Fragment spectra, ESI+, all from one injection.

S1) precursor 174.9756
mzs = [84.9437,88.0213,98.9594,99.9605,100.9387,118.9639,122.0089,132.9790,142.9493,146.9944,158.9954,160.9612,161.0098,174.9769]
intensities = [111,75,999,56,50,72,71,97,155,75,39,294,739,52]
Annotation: Reads as inorganic or metal-containing ion. Confidence 0.80. Retention 830 s.

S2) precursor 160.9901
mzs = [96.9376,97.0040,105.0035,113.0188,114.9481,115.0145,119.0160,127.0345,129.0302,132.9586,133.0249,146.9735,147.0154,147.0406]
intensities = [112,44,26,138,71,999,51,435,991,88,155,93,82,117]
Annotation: Reads as magnesium adduct ion (MgC7H5OS+). Confidence 0.63. Retention 831 s.

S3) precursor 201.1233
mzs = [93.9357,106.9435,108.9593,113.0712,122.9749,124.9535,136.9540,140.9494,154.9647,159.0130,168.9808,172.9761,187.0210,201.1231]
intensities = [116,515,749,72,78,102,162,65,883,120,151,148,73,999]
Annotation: Reads as inorganic or metal-containing ion. Confidence 0.80. Retention 829 s.

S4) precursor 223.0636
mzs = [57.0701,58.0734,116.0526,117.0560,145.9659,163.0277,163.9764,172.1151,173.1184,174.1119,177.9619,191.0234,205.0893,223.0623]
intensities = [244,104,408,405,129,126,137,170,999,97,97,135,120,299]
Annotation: Formula: undetermined. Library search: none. Retention 830 s.

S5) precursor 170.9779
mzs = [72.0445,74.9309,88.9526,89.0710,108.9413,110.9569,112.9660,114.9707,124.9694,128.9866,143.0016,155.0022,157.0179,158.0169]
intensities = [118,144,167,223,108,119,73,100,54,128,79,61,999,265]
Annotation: Mass differences fit C2H4O2 to 110.9569. Formula: undetermined. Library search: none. Retention 829 s.

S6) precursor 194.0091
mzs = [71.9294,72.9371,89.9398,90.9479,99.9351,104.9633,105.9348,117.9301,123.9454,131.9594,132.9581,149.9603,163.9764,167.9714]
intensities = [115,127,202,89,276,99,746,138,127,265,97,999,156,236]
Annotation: Reads as inorganic or metal-containing ion. Confidence 0.80. Retention 831 s.

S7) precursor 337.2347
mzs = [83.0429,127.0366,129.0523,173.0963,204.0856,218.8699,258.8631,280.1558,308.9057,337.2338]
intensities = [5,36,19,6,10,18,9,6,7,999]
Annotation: Ion formula C18H34NaO4+; adduct and structure open. A better scan would help confirm this. Retention 831 s.

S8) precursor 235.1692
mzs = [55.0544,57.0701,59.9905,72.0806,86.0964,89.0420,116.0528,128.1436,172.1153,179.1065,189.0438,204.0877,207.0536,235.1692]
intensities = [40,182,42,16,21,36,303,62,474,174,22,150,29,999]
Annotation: Ion formula C15H23O2+; adduct and structure open. Possibly formed in the source. Retention 831 s.

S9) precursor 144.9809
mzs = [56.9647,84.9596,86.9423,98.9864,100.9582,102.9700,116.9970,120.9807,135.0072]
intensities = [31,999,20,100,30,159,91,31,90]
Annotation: Reads as inorganic or metal-containing ion. Confidence 0.80. Retention 830 s.

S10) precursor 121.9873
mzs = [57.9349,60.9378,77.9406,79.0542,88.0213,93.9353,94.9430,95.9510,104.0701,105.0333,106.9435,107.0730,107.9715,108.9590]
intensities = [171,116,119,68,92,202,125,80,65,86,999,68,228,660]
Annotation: Reads as inorganic or metal-containing ion. Confidence 0.80. Retention 830 s.

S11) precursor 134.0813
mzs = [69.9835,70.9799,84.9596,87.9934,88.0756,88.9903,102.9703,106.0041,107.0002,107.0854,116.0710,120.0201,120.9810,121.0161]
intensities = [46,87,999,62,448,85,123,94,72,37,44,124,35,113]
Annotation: Ion formula C5H12NO3+; adduct and structure open. A better scan would help confirm this. Much of the strong signal is not assigned to this ion. Retention 830 s.

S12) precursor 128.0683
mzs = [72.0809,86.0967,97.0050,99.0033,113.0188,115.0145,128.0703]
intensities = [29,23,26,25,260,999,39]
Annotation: Ion formula C4H11NNaO2+; adduct and structure open. Another ion of the same compound would help confirm this. Much of the strong signal is not assigned to this ion. Retention 830 s.

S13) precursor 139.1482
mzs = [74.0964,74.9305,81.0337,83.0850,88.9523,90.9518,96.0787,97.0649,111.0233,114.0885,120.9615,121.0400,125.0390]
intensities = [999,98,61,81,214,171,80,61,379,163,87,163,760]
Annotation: Formula: undetermined. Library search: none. Retention 831 s.

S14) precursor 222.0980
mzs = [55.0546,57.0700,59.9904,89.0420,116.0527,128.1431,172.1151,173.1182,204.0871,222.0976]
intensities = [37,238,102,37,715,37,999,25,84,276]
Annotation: [M+H]+ of C9H19NOS2; best candidate, uncertain: hydroxy N,N-dibutylcarbamodithioate, CCCCN(CCCC)C(=S)SO. Likely class: Organonitrogen compounds. Confidence 0.60. Retention 829 s.
Candidates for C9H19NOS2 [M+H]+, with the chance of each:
- hydroxy N,N-dibutylcarbamodithioate, CCCCN(CCCC)C(=S)SO (0.60)
- not listed (0.40)
Peaks:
- 57.0700 = C4H9+
- 59.9904 = CH2NS+
- 116.0527 = C5H10NS+
- 172.1151 = C9H18NS+ (loss of H2OS)
- 204.0871 = C9H18NS2+ (loss of H2O)
- 222.0976 = C9H20NOS2+ precursor

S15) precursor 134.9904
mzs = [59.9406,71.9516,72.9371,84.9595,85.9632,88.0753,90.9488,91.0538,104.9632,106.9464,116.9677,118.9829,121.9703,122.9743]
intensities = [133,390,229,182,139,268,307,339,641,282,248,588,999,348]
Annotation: Reads as inorganic or metal-containing ion. Confidence 0.80. Retention 830 s.

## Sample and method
Source: Mus musculus
Instrument: Q Exactive HF
Material: pancreatic islets
Dataset: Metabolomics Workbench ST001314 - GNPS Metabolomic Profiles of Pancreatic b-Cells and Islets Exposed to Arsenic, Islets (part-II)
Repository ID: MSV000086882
